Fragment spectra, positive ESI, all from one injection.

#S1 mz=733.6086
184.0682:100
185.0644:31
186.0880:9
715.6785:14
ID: Ion formula probably C41H84N2O6P+. The selected precursor is its M+2 isotope peak. Retention time: 20.1 min.

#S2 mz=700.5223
337.3094:30 = C22H41O2+
364.3085:100
682.5819:12
ID: Ion formula probably C39H75NO7P+. Class: Glycerophospholipids. This scan alone may not settle the call. Estimated probability 0.84. Retention time: 20.3 min.

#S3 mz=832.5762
146.9815:47 = C2H5NaO4P+
341.3043:9 = C21H41O3+
489.2365:5 = C25H39NaO6P+
627.5336:14 = C41H71O4+
649.5150:100
650.5191:18
773.5070:17 = C43H75NaO8P+ (loss of C3H9N)
832.5808:4 = C46H84NNaO8P+ (precursor)
ID: Tentatively the lipid PC 38:4 (C46H84NO8P, [M+Na]+). Estimated probability 0.50. Retention time: 20.4 min.

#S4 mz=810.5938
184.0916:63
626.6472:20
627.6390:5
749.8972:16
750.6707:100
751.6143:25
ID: Ion formula probably C46H85NO8P+. Much of the strong signal is not assigned to this ion. Retention time: 20.6 min.

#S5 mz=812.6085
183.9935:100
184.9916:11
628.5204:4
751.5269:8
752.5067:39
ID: Ion formula probably C44H88NNaO8P+. Retention time: 20.7 min.

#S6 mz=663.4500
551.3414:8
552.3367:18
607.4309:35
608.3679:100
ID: Composition C42H64O4P+; not identified further. This scan alone may not settle the call. Much of the strong signal is not assigned to this ion. Retention time: 20.9 min.

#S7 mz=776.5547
385.3021:37
392.3140:100 = C24H42NO3+
758.6088:13
ID: Tentatively the lipid PE 40:5 (C45H80NO8P, [M+H-H2O]+). Estimated probability 0.59. Retention time: 21.3 min.

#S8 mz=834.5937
146.9814:71 = C2H5NaO4P+
184.0729:13
341.3042:6 = C21H41O3+
491.2515:6 = C25H41NaO6P+
629.5483:31
651.5297:100
775.5214:18 = C43H77NaO8P+ (loss of C3H9N)
834.5964:5 = C46H86NNaO8P+ (precursor)
ID: Ion formula probably C46H86NNaO8P+. Class: Glycerophospholipids. Estimated probability 0.59. Retention time: 21.4 min.

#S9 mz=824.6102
184.0358:100 = C4H11NO5P+
764.6162:9
765.6046:13
781.5657:11
ID: Ion formula probably C47H87NO8P+. Retention time: 21.4 min.

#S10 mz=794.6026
184.0802:50
526.3759:6
653.6481:32 = C45H83NO+•
734.6904:47
735.6011:100 = C45H84O5P+ (loss of CHNO2)
ID: Tentatively the lipid PC 38:3 (C46H86NO8P, [M+H-H2O]+). This scan alone may not settle the call. Estimated probability 0.65. Retention time: 21.4 min.

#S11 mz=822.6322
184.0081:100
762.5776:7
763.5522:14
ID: Ion formula probably C48H89NO7P+. This scan alone may not settle the call. Retention time: 21.7 min.

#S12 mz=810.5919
146.9816:100 = C2H5NaO4P+
184.0731:54
467.2525:5 = C23H41NaO6P+
605.5494:43 = C39H73O4+
606.5536:12
627.5308:69
628.5353:20
751.5231:22 = C41H77NaO8P+ (loss of C3H9N)
752.5284:7
810.5980:9 = C44H86NNaO8P+ (precursor)
ID: Ion formula probably C44H86NNaO8P+. This scan alone may not settle the call. Estimated probability 0.85. Retention time: 21.9 min.

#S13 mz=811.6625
184.1082:100 = C6H19NO3P+
185.0649:6
752.6387:16
753.6100:4 = C45H86O6P+ (loss of C2H6N2)
793.7982:14
794.7727:8
ID: Tentatively the lipid SM 42:3;O2 (C47H91N2O6P, [M+H]+). This scan alone may not settle the call. Estimated probability 0.57. Retention time: 21.9 min.

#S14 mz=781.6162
146.9814:17 = C2H5NaO4P+
598.5516:100
599.5549:18
722.5436:36 = C40H78NNaO6P+ (loss of C3H9N)
723.5479:7
ID: Ion C43H87N2NaO6P+, likely [M+Na]+ of C43H87N2O6P; structure open. Class: Sphingolipids. Estimated probability 0.90. Retention time: 21.9 min.

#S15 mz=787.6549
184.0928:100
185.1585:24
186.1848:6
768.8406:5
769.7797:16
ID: Ion formula probably C45H90N2O6P+. The selected precursor is its M+2 isotope peak. Retention time: 22.0 min.

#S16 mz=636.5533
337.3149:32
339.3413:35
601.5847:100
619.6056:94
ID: Ion formula probably C39H74NO5+. This scan alone may not settle the call. Much of the strong signal is not assigned to this ion. Retention time: 22.3 min.

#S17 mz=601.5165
93.0695:5 = C7H9+
95.0851:21 = C7H11+
97.1008:7 = C7H13+
107.0852:5 = C8H11+
109.1009:16 = C8H13+
111.1165:4 = C8H15+
121.1010:12 = C9H13+
123.1166:10 = C9H15+
133.1011:3 = C10H13+
135.1166:11 = C10H15+
137.1323:6 = C10H17+
147.1166:3 = C11H15+
149.1323:8 = C11H17+
151.1479:4 = C11H19+
161.1323:4 = C12H17+
163.1480:5 = C12H19+
165.1635:3 = C12H21+
175.1479:4 = C13H19+
245.2260:5 = C18H29+
247.2415:4 = C18H31+
263.2365:15 = C18H31O+
265.2523:8 = C18H33O+
339.2882:2 = C21H39O3+
509.4712:3 = C36H61O+ (loss of C3H8O3)
527.4815:10 = C36H63O2+ (loss of C3H6O2)
545.4919:16 = C36H65O3+ (loss of C3H4O)
546.4955:3
601.5176:100 = C39H69O4+ (precursor)
ID: Ion formula probably C39H69O4+. Estimated probability 0.85. Retention time: 22.3 min.

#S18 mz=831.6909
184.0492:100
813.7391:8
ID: Ion C47H96N2O7P+, likely [M+H]+ of C47H95N2O7P; structure open. This scan alone may not settle the call. Estimated probability 0.76. Retention time: 22.4 min.

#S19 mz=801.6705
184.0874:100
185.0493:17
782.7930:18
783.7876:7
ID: Likely the lipid SM 41:2;O2 (C46H91N2O6P, [M+H]+). The selected precursor is its M+2 isotope peak. Estimated probability 0.72. Retention time: 22.4 min.

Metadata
Sample origin: Homo sapiens
Acquired on: LTQ Velos ETD
Study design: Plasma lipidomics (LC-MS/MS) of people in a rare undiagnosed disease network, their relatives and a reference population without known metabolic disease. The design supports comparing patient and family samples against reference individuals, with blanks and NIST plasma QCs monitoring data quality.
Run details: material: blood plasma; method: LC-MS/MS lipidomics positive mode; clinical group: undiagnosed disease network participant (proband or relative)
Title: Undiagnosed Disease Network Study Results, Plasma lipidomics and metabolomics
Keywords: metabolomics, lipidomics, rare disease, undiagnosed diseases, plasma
